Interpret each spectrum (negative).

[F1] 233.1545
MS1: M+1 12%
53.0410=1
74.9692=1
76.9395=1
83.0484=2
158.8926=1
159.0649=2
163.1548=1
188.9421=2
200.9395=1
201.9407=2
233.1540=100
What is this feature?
Likely inorganic or metal-containing ion. A better scan would help confirm this. (p = 0.78). Retention 1268 s. Energy setting: 21.5.

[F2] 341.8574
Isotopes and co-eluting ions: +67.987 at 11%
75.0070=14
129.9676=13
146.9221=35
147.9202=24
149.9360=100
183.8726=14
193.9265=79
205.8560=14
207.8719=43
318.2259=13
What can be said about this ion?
Likely inorganic or metal-containing ion. (p = 0.80). Retention 1268 s. Energy setting: 21.5.

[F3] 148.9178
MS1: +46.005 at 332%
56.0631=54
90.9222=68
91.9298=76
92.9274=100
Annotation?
Likely inorganic or metal-containing ion. (p = 0.65). Retention 1268 s. Energy setting: 21.5.

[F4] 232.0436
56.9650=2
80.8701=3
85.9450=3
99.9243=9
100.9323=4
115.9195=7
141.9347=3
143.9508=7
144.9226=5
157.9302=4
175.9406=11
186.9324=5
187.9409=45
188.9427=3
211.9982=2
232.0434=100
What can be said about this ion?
Likely inorganic or metal-containing ion. (p = 0.80) The spectrum may be mixed. Retention 1268 s. Energy setting: 21.5.

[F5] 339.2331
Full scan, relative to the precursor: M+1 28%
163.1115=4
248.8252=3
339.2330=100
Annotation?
Composition C23H31O2-; not identified further. Retention 1269 s. Energy setting: 21.5.

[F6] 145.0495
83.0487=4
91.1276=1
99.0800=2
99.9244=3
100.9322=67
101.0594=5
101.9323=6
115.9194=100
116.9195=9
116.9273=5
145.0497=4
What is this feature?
Likely inorganic or metal-containing ion. (p = 0.80) The spectrum may be mixed. Retention 1269 s. Energy setting: 21.5.

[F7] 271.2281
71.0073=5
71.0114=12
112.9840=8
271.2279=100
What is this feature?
Best ion formula, uncertain: C16H31O3-. Retention 1270 s. Energy setting: 21.5.

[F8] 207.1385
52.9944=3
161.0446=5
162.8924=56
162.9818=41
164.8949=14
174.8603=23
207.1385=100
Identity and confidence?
Composition C13H19O2-; not identified further. Possibly formed in the source. The spectrum may be mixed. Retention 1270 s. Energy setting: 21.5.

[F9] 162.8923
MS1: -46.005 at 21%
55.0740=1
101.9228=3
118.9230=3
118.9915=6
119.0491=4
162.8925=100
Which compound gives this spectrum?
Likely inorganic or metal-containing ion. A better scan would help confirm this. (p = 0.78). Retention 1271 s. Energy setting: 21.5.

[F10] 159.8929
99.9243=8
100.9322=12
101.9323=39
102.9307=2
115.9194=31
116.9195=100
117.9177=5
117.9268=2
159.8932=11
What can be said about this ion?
Likely inorganic or metal-containing ion. (p = 0.80) The spectrum may be mixed. Retention 1271 s. Energy setting: 21.5.

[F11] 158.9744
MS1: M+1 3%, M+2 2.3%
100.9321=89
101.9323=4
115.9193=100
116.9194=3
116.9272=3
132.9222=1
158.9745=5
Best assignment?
Likely inorganic or metal-containing ion. (p = 0.80). Retention 1272 s. Energy setting: 21.5.

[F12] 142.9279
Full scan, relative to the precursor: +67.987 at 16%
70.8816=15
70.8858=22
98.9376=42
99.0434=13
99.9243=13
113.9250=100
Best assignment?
Likely inorganic or metal-containing ion. (p = 0.80). Retention 1272 s. Energy setting: 21.5.

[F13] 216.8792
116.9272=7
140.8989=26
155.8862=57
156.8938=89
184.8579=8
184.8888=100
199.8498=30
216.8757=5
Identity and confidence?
Likely inorganic or metal-containing ion. (p = 0.80). Retention 1273 s. Energy setting: 21.5.

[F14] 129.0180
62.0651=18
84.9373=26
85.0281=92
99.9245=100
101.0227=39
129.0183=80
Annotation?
Likely inorganic or metal-containing ion. A better scan would help confirm this. (p = 0.78) The spectrum may be mixed. Retention 1273 s. Energy setting: 21.5.

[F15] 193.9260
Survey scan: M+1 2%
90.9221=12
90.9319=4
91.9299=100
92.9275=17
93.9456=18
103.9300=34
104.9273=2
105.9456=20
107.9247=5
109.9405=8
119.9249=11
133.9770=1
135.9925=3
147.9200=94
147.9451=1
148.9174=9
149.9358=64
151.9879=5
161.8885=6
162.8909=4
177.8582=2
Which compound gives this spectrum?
Likely inorganic or metal-containing ion. (p = 0.80). Retention 1274 s. Energy setting: 21.5.

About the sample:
Species: Solanum lycopersicum
MS platform: Thermo Q Exactive Plus Orbitrap
Method: C30 reversed phase, negative mode
Extract: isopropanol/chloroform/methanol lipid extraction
Strain: Moneymaker
Treatment: hypoxia (48 h waterlogging)
Material: roots
Sample: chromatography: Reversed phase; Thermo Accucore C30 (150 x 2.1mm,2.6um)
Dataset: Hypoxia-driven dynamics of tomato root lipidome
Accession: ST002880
